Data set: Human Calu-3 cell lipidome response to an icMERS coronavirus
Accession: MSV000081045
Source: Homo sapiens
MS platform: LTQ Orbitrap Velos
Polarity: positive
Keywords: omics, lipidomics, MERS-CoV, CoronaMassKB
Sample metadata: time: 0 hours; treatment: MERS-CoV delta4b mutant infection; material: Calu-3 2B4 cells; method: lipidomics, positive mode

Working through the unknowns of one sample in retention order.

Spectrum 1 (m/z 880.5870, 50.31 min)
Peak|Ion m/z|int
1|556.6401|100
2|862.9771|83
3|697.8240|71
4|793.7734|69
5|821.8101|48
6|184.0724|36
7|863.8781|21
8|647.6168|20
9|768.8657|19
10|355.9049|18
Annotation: Tentative composition C45H87NO13P+. This scan alone may not settle the call. Some main peaks are unassigned, so the spectrum may be mixed.

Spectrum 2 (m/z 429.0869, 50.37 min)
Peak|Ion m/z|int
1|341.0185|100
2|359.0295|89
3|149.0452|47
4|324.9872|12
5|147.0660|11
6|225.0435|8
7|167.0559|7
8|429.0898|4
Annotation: Likely siloxane background ion.

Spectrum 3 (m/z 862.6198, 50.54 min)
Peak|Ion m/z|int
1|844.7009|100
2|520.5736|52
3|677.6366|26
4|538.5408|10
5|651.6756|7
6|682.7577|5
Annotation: Tentative composition C46H88NO13+. This scan alone may not settle the call. Some main peaks are unassigned, so the spectrum may be mixed.

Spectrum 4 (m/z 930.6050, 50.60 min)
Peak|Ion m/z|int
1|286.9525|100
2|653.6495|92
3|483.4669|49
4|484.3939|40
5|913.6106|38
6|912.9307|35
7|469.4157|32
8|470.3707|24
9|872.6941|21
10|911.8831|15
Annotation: Tentative composition C49H89NO13P+. This scan alone may not settle the call.

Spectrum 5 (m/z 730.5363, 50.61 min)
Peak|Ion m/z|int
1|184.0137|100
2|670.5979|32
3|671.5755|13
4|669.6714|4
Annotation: Tentative composition C40H77NO8P+. This scan alone may not settle the call.

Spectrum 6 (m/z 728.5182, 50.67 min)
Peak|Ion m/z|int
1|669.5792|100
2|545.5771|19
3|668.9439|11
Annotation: Composition C38H76NNaO8P+; not identified further. This scan alone may not settle the call. Some main peaks are unassigned, so the spectrum may be mixed.

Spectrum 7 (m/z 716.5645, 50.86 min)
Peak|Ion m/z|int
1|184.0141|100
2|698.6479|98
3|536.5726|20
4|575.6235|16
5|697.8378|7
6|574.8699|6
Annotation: Tentative composition C40H78NO9+. This scan alone may not settle the call.

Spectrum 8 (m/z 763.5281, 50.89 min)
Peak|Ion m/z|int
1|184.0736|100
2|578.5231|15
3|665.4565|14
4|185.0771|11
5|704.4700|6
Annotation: Lipid PS 34:1 (C40H76NO10P, [M+H]+); chains and positions are not fixed. What was isolated is the M+1 isotope of that ion.

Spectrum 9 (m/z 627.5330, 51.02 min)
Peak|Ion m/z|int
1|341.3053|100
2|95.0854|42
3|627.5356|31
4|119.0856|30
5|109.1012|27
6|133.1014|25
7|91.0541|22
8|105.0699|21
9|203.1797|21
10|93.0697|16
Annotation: Tentative composition C41H71O4+.
Peak formulas, by exact mass: 627.5356 C41H71O4+ (precursor); 341.3053 C21H41O3+; 203.1797 C15H23+; 133.1014 C10H13+; 119.0856 C9H11+; 109.1012 C8H13+; 105.0699 C8H9+; 95.0854 C7H11+; 93.0697 C7H9+; 91.0541 C7H7+

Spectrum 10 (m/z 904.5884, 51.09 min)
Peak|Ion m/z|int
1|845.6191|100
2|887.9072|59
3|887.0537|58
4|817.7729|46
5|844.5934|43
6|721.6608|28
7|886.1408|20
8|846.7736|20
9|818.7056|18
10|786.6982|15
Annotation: Tentative composition C47H87NO13P+.

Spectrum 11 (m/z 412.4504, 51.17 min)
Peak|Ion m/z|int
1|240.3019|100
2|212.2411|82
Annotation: Composition C27H58NO+; not identified further. This scan alone may not settle the call. Some main peaks are unassigned, so the spectrum may be mixed.

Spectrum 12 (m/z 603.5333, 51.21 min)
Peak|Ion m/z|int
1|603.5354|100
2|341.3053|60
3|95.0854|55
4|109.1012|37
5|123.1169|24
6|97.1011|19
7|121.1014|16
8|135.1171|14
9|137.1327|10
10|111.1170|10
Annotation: Ion C39H71O4+, likely [M+H-H2O]+ of C39H72O5; structure open. Class: Glycerolipids.
Peak formulas, by exact mass: 603.5354 C39H71O4+ (precursor); 341.3053 C21H41O3+; 137.1327 C10H17+; 135.1171 C10H15+; 123.1169 C9H15+; 121.1014 C9H13+; 111.1170 C8H15+; 109.1012 C8H13+; 97.1011 C7H13+; 95.0854 C7H11+

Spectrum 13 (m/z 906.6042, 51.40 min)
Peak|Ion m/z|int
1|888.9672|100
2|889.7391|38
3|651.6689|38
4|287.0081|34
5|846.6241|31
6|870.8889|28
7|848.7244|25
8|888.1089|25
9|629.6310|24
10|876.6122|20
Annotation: Tentative composition C47H89NO13P+. This scan alone may not settle the call.

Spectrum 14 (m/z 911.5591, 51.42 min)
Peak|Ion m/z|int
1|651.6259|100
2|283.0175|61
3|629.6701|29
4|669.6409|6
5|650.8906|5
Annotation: Composition C47H85NaO13P+; not identified further. This scan alone may not settle the call.

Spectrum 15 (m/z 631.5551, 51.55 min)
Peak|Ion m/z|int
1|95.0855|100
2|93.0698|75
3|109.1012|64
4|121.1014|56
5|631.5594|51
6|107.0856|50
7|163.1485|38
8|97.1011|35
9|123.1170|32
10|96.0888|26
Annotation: Fragments with one fitting formula: 163.1485 C12H19+, 123.1170 C9H15+, 121.1014 C9H13+, 109.1012 C8H13+, 107.0856 C8H11+, 97.1011 C7H13+, 95.0855 C7H11+, 93.0698 C7H9+. Tentative formulas, best first: C43H71N2O+ (77% of fragment height).

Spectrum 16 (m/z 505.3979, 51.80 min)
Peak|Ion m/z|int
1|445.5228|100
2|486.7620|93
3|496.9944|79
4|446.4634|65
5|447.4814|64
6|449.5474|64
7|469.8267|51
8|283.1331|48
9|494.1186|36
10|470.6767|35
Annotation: Likely siloxane background ion. This scan alone may not settle the call.

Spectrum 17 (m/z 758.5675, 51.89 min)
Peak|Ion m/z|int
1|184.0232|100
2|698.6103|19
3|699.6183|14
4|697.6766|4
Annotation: Composition C42H81NO8P+; not identified further. This scan alone may not settle the call.

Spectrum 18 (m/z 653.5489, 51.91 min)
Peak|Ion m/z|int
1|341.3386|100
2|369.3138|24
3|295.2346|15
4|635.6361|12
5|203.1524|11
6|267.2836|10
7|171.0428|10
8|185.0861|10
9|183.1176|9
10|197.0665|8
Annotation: Composition C43H73O4+; not identified further. This scan alone may not settle the call.

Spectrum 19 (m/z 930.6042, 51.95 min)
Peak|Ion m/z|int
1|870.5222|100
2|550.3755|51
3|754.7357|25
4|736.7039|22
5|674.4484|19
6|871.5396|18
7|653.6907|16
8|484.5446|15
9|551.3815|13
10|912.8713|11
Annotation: Tentative composition C49H89NO13P+.
Peak formulas, by exact mass: 870.5222 C46H79O13P+•; 550.3755 C31H52NO7+

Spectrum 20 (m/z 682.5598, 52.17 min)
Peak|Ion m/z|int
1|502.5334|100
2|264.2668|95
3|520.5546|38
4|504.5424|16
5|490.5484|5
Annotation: Likely the lipid HexCer 34:1;O2 (C40H77NO8, [M+H-H2O]+).

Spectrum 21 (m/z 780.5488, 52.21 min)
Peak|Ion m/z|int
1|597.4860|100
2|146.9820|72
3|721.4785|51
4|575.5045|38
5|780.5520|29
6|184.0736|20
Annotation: Ion C42H80NNaO8P+, likely [M+Na]+ of C42H80NO8P; structure open.
Peak formulas, by exact mass: 780.5520 C42H80NNaO8P+ (precursor); 721.4785 C39H71NaO8P+; 146.9820 C2H5NaO4P+

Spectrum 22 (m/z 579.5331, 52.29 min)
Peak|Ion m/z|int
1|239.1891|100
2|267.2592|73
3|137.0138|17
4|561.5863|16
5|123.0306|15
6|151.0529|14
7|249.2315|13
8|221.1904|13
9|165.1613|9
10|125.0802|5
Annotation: Composition C37H71O4+; not identified further. This scan alone may not settle the call. Some main peaks are unassigned, so the spectrum may be mixed.

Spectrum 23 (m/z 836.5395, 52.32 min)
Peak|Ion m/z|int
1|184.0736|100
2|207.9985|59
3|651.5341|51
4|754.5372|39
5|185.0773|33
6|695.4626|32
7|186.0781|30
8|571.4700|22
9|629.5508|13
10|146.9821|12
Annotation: Likely the lipid PS 40:6 (C46H78NO10P, [M+H]+).
Peak formulas, by exact mass: 754.5372 C42H77NO8P+; 695.4626 C39H68O8P+; 629.5508 C41H73O4+; 184.0736 C5H15NO4P+

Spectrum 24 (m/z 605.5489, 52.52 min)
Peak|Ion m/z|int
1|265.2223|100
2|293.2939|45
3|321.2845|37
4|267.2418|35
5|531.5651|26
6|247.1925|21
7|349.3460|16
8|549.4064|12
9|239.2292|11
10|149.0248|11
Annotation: Tentative composition C39H73O4+. Some main peaks are unassigned, so the spectrum may be mixed.

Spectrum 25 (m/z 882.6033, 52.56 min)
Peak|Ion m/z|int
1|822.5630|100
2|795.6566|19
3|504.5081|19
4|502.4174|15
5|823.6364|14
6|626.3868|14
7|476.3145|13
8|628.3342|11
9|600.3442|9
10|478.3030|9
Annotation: Tentatively the lipid PI 36:1 (C45H85O13P, [M+NH4]+). This ion alone may not settle the call.
Peak formulas, by exact mass: 478.3030 C23H44NO9+

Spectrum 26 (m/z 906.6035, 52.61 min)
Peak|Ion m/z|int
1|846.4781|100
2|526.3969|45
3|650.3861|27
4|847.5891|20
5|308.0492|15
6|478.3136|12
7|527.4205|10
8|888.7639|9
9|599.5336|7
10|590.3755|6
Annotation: Tentative composition C47H89NO13P+. This scan alone may not settle the call.

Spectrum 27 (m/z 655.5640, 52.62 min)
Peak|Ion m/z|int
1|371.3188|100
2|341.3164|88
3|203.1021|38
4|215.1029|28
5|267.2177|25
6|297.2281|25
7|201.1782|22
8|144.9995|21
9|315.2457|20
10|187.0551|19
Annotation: Composition C43H75O4+; not identified further. This scan alone may not settle the call. Some main peaks are unassigned, so the spectrum may be mixed.

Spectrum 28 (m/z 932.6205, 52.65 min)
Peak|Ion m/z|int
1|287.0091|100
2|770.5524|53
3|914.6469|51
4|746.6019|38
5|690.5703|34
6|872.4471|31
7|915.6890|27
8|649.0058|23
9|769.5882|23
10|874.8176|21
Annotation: Tentative composition C49H91NO13P+. This scan alone may not settle the call.

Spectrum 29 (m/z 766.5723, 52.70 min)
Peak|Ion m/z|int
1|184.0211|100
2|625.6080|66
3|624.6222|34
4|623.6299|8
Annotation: Tentative composition C44H81NO7P+. This scan alone may not settle the call. Some main peaks are unassigned, so the spectrum may be mixed.

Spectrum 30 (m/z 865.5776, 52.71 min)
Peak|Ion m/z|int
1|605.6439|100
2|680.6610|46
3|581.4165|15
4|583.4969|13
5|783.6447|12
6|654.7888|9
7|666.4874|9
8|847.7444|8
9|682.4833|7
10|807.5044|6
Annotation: Tentative composition C45H86O13P+. This ion alone may not settle the call. Some main peaks are unassigned, so the spectrum may be mixed.

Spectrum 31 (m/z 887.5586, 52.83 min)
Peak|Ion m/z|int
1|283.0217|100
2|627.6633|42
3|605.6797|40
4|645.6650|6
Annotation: Ion C45H85NaO13P+, likely [M+Na]+ of C45H85O13P; structure open.

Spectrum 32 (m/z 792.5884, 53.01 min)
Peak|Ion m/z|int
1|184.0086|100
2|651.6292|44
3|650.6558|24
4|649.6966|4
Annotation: Tentative composition C46H83NO7P+. This scan alone may not settle the call.

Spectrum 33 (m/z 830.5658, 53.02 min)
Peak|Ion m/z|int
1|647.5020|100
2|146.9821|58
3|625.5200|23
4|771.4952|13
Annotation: Ion C46H82NNaO8P+, likely [M+Na]+ of C46H82NO8P; structure open. Class: Glycerophospholipids.
Peak formulas, by exact mass: 771.4952 C43H73NaO8P+; 146.9821 C2H5NaO4P+

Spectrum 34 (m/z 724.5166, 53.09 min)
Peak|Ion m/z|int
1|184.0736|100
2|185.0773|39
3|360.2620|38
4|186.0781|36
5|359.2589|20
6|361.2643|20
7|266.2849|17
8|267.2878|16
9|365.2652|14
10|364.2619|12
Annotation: Tentative composition C41H73NO7P+. Class: Glycerophospholipids. What was isolated is the M+2 isotope of that ion.
